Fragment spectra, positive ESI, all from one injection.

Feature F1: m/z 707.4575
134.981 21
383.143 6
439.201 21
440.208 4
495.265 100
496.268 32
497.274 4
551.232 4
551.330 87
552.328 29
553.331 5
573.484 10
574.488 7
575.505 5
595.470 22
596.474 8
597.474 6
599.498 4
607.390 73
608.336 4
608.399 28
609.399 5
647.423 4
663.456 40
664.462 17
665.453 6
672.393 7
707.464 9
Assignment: Best ion formula, uncertain: C38H69NaO8P+. Some main peaks are unassigned, so the spectrum may be mixed. tR 15.6 min.

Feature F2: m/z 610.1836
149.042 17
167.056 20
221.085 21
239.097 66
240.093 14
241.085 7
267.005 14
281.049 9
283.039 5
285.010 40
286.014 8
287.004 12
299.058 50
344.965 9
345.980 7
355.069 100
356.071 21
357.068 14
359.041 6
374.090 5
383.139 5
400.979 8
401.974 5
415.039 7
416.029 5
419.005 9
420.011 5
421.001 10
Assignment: Likely siloxane background ion. A better scan would help confirm this. (p = 0.93). tR 15.4 min.

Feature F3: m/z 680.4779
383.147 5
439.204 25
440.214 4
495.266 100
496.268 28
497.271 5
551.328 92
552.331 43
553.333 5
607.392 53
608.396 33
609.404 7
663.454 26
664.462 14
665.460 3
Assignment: [M+NH4]+ of C42H63O4P, probably Tris(2,4-di-tert-butylphenyl)phosphate, CC(C)(C)c1ccc(OP(=O)(Oc2ccc(C(C)(C)C)cc2C(C)(C)C)Oc2ccc(C(C)(C)C)cc2C(C)(C)C)c(C(C)(C)C)c1. (p = 0.80). tR 15.3 min.
Fragment ions: m/z 663.454 C42H64O4P+ loss of NH3; m/z 609.404 C38H58O4P+ loss of C4H9N; m/z 607.392 C38H56O4P+ loss of C4H11N; m/z 551.328 C34H48O4P+ loss of C8H19N; m/z 495.266 C30H40O4P+ loss of C12H27N; m/z 439.204 C26H32O4P+
Ranked candidates for C42H63O4P [M+NH4]+: Tris(2,4-di-tert-butylphenyl)phosphate, CC(C)(C)c1ccc(OP(=O)(Oc2ccc(C(C)(C)C)cc2C(C)(C)C)Oc2ccc(C(C)(C)C)cc2C(C)(C)C)c(C(C)(C)C)c1 80%; not listed 20%

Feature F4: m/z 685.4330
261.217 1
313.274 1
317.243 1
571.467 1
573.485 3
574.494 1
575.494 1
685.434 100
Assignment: Best ion formula, uncertain: C42H63NaO4P+. This ion alone may not settle the call. tR 15.8 min.

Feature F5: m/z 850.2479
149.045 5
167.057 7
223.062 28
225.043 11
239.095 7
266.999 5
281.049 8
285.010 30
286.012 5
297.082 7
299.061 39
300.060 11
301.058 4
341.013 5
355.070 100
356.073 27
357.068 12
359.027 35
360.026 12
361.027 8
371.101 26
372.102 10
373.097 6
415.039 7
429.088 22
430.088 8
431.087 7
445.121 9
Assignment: Likely siloxane background ion. (p = 0.95). tR 16.5 min.

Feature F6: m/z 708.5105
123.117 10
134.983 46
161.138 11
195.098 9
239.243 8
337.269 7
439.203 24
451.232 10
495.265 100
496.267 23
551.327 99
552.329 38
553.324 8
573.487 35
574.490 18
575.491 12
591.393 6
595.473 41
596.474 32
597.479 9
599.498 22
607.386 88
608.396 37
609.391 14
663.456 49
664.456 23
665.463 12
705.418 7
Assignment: Best ion formula, uncertain: C42H71NNaO6+. This ion alone may not settle the call. tR 15.8 min.

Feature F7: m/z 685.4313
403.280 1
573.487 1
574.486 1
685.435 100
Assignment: Composition C42H63NaO4P+; not identified further. This ion alone may not settle the call. tR 15.2 min.

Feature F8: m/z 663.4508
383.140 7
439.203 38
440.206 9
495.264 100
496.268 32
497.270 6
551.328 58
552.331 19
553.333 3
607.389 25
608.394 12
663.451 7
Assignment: [M+H]+ of C42H63O4P, probably Tris(2,4-di-tert-butylphenyl)phosphate, CC(C)(C)c1ccc(OP(=O)(Oc2ccc(C(C)(C)C)cc2C(C)(C)C)Oc2ccc(C(C)(C)C)cc2C(C)(C)C)c(C(C)(C)C)c1. (p = 0.84). tR 15.2 min.
Fragment ions: m/z 663.451 C42H64O4P+ (precursor); m/z 607.389 C38H56O4P+ loss of C4H8; m/z 551.328 C34H48O4P+ loss of C8H16; m/z 495.264 C30H40O4P+ loss of C12H24; m/z 439.203 C26H32O4P+; m/z 383.140 C22H24O4P+
Ranked candidates for C42H63O4P [M+H]+: Tris(2,4-di-tert-butylphenyl)phosphate, CC(C)(C)c1ccc(OP(=O)(Oc2ccc(C(C)(C)C)cc2C(C)(C)C)Oc2ccc(C(C)(C)C)cc2C(C)(C)C)c(C(C)(C)C)c1 84%; not listed 16%

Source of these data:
Acquired on: maXis
Study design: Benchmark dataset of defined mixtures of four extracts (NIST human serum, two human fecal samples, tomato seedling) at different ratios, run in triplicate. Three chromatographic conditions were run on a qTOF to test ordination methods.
Run type: blank
Dataset: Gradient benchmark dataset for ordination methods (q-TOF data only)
